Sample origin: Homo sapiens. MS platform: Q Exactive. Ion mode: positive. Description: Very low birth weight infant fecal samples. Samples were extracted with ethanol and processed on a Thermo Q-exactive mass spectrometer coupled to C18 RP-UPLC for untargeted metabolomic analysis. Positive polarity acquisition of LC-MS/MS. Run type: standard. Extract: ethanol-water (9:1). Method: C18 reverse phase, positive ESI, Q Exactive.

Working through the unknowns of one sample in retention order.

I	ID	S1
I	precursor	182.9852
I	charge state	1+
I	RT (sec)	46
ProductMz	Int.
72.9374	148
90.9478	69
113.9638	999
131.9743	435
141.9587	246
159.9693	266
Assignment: Likely inorganic or metal-containing ion.

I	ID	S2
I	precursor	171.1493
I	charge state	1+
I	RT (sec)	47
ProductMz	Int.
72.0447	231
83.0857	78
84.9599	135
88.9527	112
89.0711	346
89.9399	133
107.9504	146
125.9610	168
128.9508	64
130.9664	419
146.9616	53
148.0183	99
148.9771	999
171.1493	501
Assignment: Best ion formula, uncertain: C9H19N2O+. Some main peaks are unassigned, so the spectrum may be mixed.

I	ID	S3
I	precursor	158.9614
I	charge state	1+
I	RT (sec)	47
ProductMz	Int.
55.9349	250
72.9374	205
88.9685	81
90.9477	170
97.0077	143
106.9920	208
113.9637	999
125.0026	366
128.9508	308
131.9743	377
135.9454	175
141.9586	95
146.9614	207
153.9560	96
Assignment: Likely inorganic or metal-containing ion.

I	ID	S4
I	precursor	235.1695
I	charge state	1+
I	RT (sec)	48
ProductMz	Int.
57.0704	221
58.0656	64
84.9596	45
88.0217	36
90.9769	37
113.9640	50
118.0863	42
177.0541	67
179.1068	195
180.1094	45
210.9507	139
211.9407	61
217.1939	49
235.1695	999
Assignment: [M+H]+ of C15H22O2; a weak lead is 3,5-Ditert-butyl-4-hydroxybenzaldehyde, CC(C)(C)c1cc(C=O)cc(C(C)(C)C)c1O or something close to it.

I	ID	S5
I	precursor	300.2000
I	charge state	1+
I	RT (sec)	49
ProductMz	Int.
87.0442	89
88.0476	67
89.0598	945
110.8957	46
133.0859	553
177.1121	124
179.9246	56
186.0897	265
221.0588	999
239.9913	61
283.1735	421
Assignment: Ion formula C12H30NO7+; adduct and structure open. Likely class: Organooxygen compounds.
Peak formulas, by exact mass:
283.1735 = C12H27O7+
133.0859 = C6H13O3+
89.0598 = C4H9O2+
87.0442 = C4H7O2+

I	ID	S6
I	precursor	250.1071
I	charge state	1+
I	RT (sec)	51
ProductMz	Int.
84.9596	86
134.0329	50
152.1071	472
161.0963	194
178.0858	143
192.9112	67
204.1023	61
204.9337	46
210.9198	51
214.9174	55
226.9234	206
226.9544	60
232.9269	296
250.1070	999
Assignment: Ion formula C13H16NO4+; adduct and structure open. This scan alone may not settle the call.

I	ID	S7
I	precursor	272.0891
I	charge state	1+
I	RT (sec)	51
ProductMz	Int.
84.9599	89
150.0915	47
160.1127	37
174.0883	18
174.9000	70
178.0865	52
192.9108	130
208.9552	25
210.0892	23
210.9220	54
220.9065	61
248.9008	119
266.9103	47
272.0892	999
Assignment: Likely inorganic or metal-containing ion.

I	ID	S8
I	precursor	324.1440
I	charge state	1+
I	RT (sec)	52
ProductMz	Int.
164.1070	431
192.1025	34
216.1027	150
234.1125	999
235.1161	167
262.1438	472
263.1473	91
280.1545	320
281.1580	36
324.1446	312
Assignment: Best ion formula, uncertain: C16H22NO6+.
Peak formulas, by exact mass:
324.1446 = precursor
280.1545 = C15H22NO4+
262.1438 = C15H20NO3+
234.1125 = C13H16NO3+
216.1027 = C13H14NO2+
164.1070 = C10H14NO+

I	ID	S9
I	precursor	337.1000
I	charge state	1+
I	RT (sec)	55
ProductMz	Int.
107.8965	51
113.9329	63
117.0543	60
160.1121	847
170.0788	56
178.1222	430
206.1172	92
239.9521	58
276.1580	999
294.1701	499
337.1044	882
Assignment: Low-mass fragments fit 117.0543 C5H9O3+.

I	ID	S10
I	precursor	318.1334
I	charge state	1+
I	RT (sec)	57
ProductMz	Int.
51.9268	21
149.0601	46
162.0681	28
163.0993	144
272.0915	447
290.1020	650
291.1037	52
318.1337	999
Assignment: Likely formula C17H19NO5 ([M+H]+, ion C17H20NO5+).
Peak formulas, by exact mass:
318.1337 = precursor
290.1020 = C15H16NO5+
272.0915 = C15H14NO4+
163.0993 = C10H13NO+•
149.0601 = C9H9O2+

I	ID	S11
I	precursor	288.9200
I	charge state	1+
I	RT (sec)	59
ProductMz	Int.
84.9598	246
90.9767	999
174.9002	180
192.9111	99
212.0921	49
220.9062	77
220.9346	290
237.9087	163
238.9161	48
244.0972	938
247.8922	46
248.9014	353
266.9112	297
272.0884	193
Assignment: Likely inorganic or metal-containing ion.

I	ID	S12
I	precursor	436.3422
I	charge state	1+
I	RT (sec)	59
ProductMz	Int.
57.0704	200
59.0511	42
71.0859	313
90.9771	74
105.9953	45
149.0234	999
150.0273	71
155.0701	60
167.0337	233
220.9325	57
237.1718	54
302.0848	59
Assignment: Likely formula C26H42O4 ([M+NH4]+, ion C26H46NO4+). Likely class: Benzene and substituted derivatives.
Structure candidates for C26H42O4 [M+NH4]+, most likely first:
Dinonyl phthalate, CCCCCCCCCOC(=O)c1ccccc1C(=O)OCCCCCCCCC (0.11)
Octyl decyl phthalate, CCCCCCCCCCOC(=O)c1ccccc1C(=O)OCCCCCCCC (0.05)
1-O-heptyl 2-O-undecyl benzene-1,2-dicarboxylate, CCCCCCCCCCCOC(=O)c1ccccc1C(=O)OCCCCCCC (0.04)
bis(2-ethylheptyl) benzene-1,2-dicarboxylate, CCCCCC(CC)COC(=O)c1ccccc1C(=O)OCC(CC)CCCCC (0.03)
not listed (0.77)
Peak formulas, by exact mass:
167.0337 = C8H7O4+
155.0701 = C8H11O3+
149.0234 = C8H5O3+
71.0859 = C5H11+
57.0704 = C4H9+

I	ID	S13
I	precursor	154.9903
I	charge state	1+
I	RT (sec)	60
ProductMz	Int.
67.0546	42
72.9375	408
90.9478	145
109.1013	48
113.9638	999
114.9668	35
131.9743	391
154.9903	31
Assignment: Likely inorganic or metal-containing ion.

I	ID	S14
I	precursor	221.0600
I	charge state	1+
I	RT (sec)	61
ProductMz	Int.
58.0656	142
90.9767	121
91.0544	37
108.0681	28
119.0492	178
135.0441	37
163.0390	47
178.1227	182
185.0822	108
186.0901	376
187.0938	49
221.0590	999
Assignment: Ion formula C10H10ClN4+; adduct and structure open. This scan alone may not settle the call.

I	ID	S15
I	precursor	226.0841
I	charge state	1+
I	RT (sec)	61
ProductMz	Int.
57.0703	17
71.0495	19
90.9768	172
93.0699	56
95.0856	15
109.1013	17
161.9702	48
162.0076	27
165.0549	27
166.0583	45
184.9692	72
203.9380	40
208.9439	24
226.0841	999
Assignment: Ion formula C12H13NNaO2+; adduct and structure open. This ion alone may not settle the call.
